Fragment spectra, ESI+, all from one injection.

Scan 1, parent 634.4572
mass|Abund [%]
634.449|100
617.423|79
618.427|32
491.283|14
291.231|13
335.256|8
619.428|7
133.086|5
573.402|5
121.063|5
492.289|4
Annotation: [M+NH4]+ of C33H60O10; best candidate, uncertain: Nonoxynol-9, CCCCCCCCCc1ccc(OCCOCCOCCOCCOCCOCCOCCOCCOCCO)cc1. Elutes at 1530 s.
Peak formulas, by exact mass: 634.449 C33H64NO10+ (precursor); 617.423 C33H61O10+; 573.402 C31H57O9+; 491.283 C24H43O10+; 335.256 C21H35O3+; 291.231 C19H31O2+; 133.086 C6H13O3+; 121.063 C8H9O+
Structure candidates for C33H60O10 [M+NH4]+, most likely first: Nonoxynol-9, CCCCCCCCCc1ccc(OCCOCCOCCOCCOCCOCCOCCOCCOCCO)cc1 (0.53); CCC(C)CCC(CC)c1ccc(OCCOCCOCCOCCOCCOCCOCCOCCOCCO)cc1 (0.08); CCC(C)CC(C)(CC)c1ccc(OCCOCCOCCOCCOCCOCCOCCOCCOCCO)cc1 (0.07); CCCCCCC(C)(C)c1ccc(OCCOCCOCCOCCOCCOCCOCCOCCOCCO)cc1 (0.03); other (0.29)

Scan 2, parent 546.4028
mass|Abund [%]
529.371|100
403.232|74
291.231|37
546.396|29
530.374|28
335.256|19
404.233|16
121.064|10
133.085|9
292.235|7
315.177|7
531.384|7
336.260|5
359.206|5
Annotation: Ion C29H56NO8+, likely [M+NH4]+ of C29H52O8; structure open. Likely class: Benzene and substituted derivatives. Elutes at 1548 s.
Peak formulas, by exact mass: 546.396 C29H56NO8+ (precursor); 529.371 C29H53O8+; 403.232 C20H35O8+; 359.206 C18H31O7+; 315.177 C16H27O6+; 291.231 C19H31O2+; 121.064 C8H9O+
Structure candidates for C29H52O8 [M+NH4]+, most likely first: CCCCCCC(C)(C)c1ccc(OCCOCCOCCOCCOCCOCCOCCO)cc1 (0.08); CCCCCCCCCc1ccc(OCCOCCOCCOCCOCCOCCOCCO)cc1 (0.05); other (0.87)

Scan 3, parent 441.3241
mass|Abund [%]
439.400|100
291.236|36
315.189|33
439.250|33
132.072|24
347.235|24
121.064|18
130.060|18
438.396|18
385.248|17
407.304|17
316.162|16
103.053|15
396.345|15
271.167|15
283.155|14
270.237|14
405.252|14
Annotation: The ion is C25H45O6+. This ion alone may not settle the call. Elutes at 1555 s.

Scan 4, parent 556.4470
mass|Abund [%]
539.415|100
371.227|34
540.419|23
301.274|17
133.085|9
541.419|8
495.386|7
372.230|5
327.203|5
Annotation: [M+NH4]+ of C28H58O9; a weak lead is Octaethylene glycol monododecyl ether, CCCCCCCCCCCCOCCOCCOCCOCCOCCOCCOCCOCCO or something close to it. Likely class: Organooxygen compounds. Elutes at 1622 s.
Peak formulas, by exact mass: 539.415 C28H59O9+; 495.386 C26H55O8+; 371.227 C16H35O9+; 301.274 C18H37O3+; 133.085 C6H13O3+
Structure candidates for C28H58O9 [M+NH4]+, most likely first: Octaethylene glycol monododecyl ether, CCCCCCCCCCCCOCCOCCOCCOCCOCCOCCOCCOCCO (0.69); other (0.31)

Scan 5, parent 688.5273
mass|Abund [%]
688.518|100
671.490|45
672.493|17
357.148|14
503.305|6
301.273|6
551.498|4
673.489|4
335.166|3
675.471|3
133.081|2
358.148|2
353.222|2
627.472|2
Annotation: Ion C34H74NO12+, likely [M+NH4]+ of C34H70O12; structure open. Elutes at 1602 s.
Peak formulas, by exact mass: 688.518 C34H74NO12+ (precursor); 671.490 C34H71O12+; 503.305 C22H47O12+; 301.273 C18H37O3+
Structure candidates for C34H70O12 [M+NH4]+, most likely first: CCCCCCCCCCCCOCCOCCOCCOCCOCCOCCOCCOCCOCCOCCOCCO (0.49); other (0.51)

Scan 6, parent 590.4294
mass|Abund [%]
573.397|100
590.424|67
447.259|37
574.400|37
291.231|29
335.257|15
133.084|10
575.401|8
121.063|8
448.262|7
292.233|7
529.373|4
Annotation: Best ion formula, uncertain: C31H60NO9+. Elutes at 1539 s.
Peak formulas, by exact mass: 590.424 C31H60NO9+ (precursor); 573.397 C31H57O9+; 529.373 C29H53O8+; 447.259 C22H39O9+; 291.231 C19H31O2+; 121.063 C8H9O+
Structure candidates for C31H56O9 [M+NH4]+, most likely first: CCCCCCCCCc1ccc(OCCOCCOCCOCCOCCOCCOCCOCCO)cc1 (0.13); CCCCCCC(C)(C)c1ccc(OCCOCCOCCOCCOCCOCCOCCOCCO)cc1 (0.07); other (0.80)

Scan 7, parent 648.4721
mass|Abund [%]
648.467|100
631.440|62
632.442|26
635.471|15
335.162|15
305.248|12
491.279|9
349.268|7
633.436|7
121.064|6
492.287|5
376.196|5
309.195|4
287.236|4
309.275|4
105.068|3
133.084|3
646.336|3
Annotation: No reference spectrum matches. Ranked ion formulas (unconfirmed): C34H66NO10+, score 0.28. Mass differences fit NH3 to 631.440. Elutes at 1599 s.

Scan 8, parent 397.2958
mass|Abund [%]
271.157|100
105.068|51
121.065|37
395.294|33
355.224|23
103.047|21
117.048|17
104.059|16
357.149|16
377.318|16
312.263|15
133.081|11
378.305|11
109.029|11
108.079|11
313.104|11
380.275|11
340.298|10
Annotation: The ion is C23H41O5+. This ion alone may not settle the call. Elutes at 1559 s.

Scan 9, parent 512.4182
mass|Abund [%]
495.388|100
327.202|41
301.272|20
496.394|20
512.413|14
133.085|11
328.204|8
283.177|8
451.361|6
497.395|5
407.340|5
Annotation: [M+NH4]+ of C26H54O8; a weak lead is Dodecylheptaglycol, CCCCCCCCCCCCOCCOCCOCCOCCOCCOCCOCCO or something close to it. Likely class: Organooxygen compounds. Elutes at 1631 s.
Peak formulas, by exact mass: 512.413 C26H58NO8+ (precursor); 495.388 C26H55O8+; 451.361 C24H51O7+; 327.202 C14H31O8+; 133.085 C6H13O3+
Structure candidates for C26H54O8 [M+NH4]+, most likely first: Dodecylheptaglycol, CCCCCCCCCCCCOCCOCCOCCOCCOCCOCCOCCO (0.60); other (0.40)

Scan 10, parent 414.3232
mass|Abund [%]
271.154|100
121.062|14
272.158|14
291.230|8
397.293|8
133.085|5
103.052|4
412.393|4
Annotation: [M+NH4]+ of C23H40O5; a weak lead is CCCCCCC(C)(C)c1ccc(OCCOCCOCCOCCO)cc1 or something close to it. Elutes at 1558 s.
Peak formulas, by exact mass: 397.293 C23H41O5+; 271.154 C14H23O5+
Structure candidates for C23H40O5 [M+NH4]+, most likely first: CCCCCCC(C)(C)c1ccc(OCCOCCOCCOCCO)cc1 (0.41); other (0.59)

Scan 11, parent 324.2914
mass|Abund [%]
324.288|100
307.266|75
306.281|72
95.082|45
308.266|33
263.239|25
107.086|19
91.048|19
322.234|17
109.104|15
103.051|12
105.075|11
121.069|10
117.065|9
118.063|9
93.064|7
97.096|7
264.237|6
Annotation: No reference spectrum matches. Formula: undetermined. Small ions: 107.086 C8H11+. Elutes at 1562 s.

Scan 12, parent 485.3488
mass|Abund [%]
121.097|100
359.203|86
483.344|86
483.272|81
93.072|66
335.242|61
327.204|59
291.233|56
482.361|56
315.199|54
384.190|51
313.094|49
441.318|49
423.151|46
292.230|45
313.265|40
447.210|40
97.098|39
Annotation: The ion is C27H49O7+. This ion alone may not settle the call. Some main peaks are unassigned, so the spectrum may be mixed. Elutes at 1551 s.

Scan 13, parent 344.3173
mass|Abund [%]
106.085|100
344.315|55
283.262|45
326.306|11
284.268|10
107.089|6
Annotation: [M+H]+ of C20H41NO3; probably N,N-bis(2-hydroxyethyl)hexadecanamide, CCCCCCCCCCCCCCCC(=O)N(CCO)CCO or a near isomer. Likely class: Fatty Acyls. Elutes at 1618 s.
Peak formulas, by exact mass: 344.315 C20H42NO3+ (precursor); 326.306 C20H40NO2+; 283.262 C18H35O2+; 106.085 C4H12NO2+
Structure candidates for C20H41NO3 [M+H]+, most likely first: N,N-bis(2-hydroxyethyl)hexadecanamide, CCCCCCCCCCCCCCCC(=O)N(CCO)CCO (0.77); other (0.23)

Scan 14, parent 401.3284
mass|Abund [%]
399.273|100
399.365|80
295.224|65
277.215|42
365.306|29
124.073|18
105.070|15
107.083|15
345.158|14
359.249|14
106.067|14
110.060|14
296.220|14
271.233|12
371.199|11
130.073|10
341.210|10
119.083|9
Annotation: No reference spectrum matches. Formula: undetermined. Mass differences fit 2 H2O to 365.306. Small ions: 105.070 C8H9+. Elutes at 1532 s.

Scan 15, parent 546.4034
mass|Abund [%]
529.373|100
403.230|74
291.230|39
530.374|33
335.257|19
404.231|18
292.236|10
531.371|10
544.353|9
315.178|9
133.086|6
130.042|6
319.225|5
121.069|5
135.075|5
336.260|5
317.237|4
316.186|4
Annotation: Ion C29H56NO8+, likely [M+NH4]+ of C29H52O8; structure open. Elutes at 1528 s.
Peak formulas, by exact mass: 529.373 C29H53O8+; 403.230 C20H35O8+; 315.178 C16H27O6+; 291.230 C19H31O2+
Structure candidates for C29H52O8 [M+NH4]+, most likely first: CCCCCCC(C)(C)c1ccc(OCCOCCOCCOCCOCCOCCOCCO)cc1 (0.08); CCCCCCCCCc1ccc(OCCOCCOCCOCCOCCOCCOCCO)cc1 (0.05); other (0.87)

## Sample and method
MS platform: micrOTOF-Q II
Preparation in this study: Cultivation in A1 liquid medium, ethyl acetate extraction, LC-MS on micrOTOF-Q II.
Material: bacterial culture extract
Run type: medium control
Method: micrOTOF-Q II
Medium: A1 liquid medium
Extract: ethyl acetate
Data set: Marine Bacteria from Sao / Brazil
